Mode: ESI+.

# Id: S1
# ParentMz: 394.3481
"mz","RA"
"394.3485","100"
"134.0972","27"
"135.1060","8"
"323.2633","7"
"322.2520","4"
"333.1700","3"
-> Likely DODPA, CC(C)(C)CC(C)(C)c1ccc(Nc2ccc(C(C)(C)CC(C)(C)C)cc2)cc1 (C28H43N, [M+H]+). Retention time: 11.0 min.
Candidates for C28H43N [M+H]+, with the chance of each: DODPA, CC(C)(C)CC(C)(C)c1ccc(Nc2ccc(C(C)(C)CC(C)(C)C)cc2)cc1, p=0.78; other, p=0.22
Annotated peaks: 394.3485 C28H44N+ precursor; 322.2520 C23H32N+ (*C(C)(C)c1ccc(Nc2ccc(C(C)(C)CC(C)(C)C)cc2)cc1); 134.0972 C9H12N+

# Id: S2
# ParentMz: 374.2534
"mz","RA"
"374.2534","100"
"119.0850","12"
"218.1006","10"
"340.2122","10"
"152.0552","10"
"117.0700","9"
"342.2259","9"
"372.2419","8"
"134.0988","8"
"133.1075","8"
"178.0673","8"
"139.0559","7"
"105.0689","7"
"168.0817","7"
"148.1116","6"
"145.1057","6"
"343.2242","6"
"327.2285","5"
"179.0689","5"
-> [M+H]+ of C23H35NOS; best candidate, uncertain: Curacin A, C=CCC(CCC(C)=CC=CCCC=CC1CSC(C2CC2C)=N1)OC. Retention time: 12.4 min.
Candidates for C23H35NOS [M+H]+, with the chance of each: Curacin A, C=CCC(CCC(C)=CC=CCCC=CC1CSC(C2CC2C)=N1)OC, p=0.55; other, p=0.45
Annotated peaks: 374.2534 C23H36NOS+ precursor; 342.2259 C22H32NS+ (CH4O lost); 218.1006 C13H16NS+ (C10H20O lost); 178.0673 C10H12NS+ (C13H24O lost); 168.0817 C12H10N+; 148.1116 C10H14N+; 134.0988 C6H16NS+; 119.0850 C9H11+; 117.0700 C9H9+; 105.0689 C8H9+

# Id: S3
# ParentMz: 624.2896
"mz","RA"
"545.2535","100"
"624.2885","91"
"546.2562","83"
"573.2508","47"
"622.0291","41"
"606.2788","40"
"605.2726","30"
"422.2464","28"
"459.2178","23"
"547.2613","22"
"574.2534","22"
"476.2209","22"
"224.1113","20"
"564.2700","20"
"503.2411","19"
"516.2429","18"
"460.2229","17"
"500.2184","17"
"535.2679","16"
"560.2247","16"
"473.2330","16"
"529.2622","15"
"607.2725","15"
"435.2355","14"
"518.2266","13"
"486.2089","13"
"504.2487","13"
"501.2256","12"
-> Precursor loses H2O to 606.2788, C2H4O2 to 564.2700. Ranked ion formulas (unconfirmed): C34H40F2N3O6+ (score 0.32, explains 94%). Retention time: 9.3 min.

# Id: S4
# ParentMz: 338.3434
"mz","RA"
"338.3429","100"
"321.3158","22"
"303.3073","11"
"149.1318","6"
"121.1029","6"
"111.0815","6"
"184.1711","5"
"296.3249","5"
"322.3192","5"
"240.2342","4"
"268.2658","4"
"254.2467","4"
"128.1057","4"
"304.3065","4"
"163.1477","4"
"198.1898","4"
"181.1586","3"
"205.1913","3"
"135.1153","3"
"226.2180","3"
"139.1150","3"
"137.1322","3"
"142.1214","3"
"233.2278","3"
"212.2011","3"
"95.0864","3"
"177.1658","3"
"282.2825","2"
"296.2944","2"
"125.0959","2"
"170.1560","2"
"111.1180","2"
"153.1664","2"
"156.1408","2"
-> Composition C22H44NO+; not identified further. This scan alone may not settle the call. Retention time: 10.1 min.

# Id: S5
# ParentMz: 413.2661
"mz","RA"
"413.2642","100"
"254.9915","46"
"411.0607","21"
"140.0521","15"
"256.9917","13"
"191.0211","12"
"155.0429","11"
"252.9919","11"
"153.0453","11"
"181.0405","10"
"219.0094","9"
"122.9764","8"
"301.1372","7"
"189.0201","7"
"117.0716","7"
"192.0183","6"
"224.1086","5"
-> Composition C24H38NaO4+; not identified further. This scan alone may not settle the call. Much of the strong signal is not assigned to this ion. Retention time: 10.0 min.

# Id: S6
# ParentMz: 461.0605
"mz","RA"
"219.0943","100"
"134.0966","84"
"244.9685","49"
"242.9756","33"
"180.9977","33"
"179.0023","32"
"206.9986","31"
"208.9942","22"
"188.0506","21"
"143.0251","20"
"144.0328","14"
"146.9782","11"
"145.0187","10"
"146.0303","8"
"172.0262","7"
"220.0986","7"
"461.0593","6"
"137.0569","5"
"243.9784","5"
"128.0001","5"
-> Tentatively Barbamide, COC(=CC(=O)N(C)C(Cc1ccccc1)c1nccs1)CC(C)C(Cl)(Cl)Cl or a related isomer (C20H23Cl3N2O2S, [M+H]+). Retention time: 7.0 min.
Candidates for C20H23Cl3N2O2S [M+H]+, with the chance of each: Barbamide, COC(=CC(=O)N(C)C(Cc1ccccc1)c1nccs1)CC(C)C(Cl)(Cl)Cl, p=0.43; other, p=0.57
Annotated peaks: 461.0593 C20H24Cl3N2O2S+ precursor; 244.9685 C9H7Cl2N2S+; 179.0023 C7H9Cl2O+; 146.9782 C4H4ClN2S+; 143.0251 C7H8ClO+; 134.0966 C9H12N+

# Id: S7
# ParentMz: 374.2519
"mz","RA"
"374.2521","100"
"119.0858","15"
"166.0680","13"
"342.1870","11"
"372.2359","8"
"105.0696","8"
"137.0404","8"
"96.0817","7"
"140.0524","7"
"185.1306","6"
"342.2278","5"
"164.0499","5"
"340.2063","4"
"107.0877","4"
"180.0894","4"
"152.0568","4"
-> [M+H]+ of C23H35NOS; best candidate, uncertain: Curacin A, C=CCC(CCC(C)=CC=CCCC=CC1CSC(C2CC2C)=N1)OC. Retention time: 11.9 min.

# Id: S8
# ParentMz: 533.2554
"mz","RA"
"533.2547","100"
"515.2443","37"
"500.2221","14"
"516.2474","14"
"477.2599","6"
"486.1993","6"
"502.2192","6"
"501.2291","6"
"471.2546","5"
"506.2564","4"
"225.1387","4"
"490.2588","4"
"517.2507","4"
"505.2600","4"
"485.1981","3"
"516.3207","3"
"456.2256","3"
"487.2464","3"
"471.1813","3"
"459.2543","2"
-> Likely formula C33H32N4O3 ([M+H]+, ion C33H33N4O3+). Likely class: Tetrapyrroles and derivatives. Retention time: 8.7 min.
Annotated peaks: 533.2547 C33H33N4O3+ precursor; 515.2443 C33H31N4O2+ (H2O lost); 505.2600 C32H33N4O2+ (CO lost); 501.2291 C32H29N4O2+ (CH4O lost); 500.2221 C32H28N4O2+•; 487.2464 C32H31N4O+ (CH2O2 lost); 485.1981 C31H25N4O2+ (C2H8O lost); 471.2546 C32H31N4+ (CH2O3 lost); 471.1813 C30H23N4O2+ (C3H10O lost); 459.2543 C31H31N4+ (C2H2O3 lost); 456.2256 C28H30N3O3+ (C5H3N lost); 225.1387 C15H17N2+

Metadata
Species: Cyanobacteria
Instrument: maXis
Data set: Cyanobacteria Plate 32 33 34
